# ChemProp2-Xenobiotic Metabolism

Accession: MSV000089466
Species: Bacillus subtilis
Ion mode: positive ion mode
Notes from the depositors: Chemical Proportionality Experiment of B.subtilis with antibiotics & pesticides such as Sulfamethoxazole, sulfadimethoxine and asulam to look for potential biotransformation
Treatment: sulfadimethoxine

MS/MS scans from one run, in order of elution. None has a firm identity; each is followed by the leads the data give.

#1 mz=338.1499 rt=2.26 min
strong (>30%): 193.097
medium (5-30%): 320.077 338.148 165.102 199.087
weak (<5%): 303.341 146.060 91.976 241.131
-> Likely formula C19H19N3O3 ([M+H]+, ion C19H20N3O3+).
Annotated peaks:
  165.102: C9H13N2O+
  193.097: C10H13N2O2+
  199.087: C12H11N2O+
  338.148: C19H20N3O3+ (precursor)

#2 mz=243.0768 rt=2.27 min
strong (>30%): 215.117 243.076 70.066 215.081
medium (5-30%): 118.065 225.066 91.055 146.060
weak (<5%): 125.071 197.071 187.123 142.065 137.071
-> Tentative composition C13H11N2O3+. May be an in-source fragment.

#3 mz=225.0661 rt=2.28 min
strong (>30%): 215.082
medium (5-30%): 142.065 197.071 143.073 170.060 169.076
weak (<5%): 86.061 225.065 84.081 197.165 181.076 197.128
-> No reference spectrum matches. Formula: undetermined. Neutral losses: CO to 197.071. Small ions: 142.065 C10H8N+.
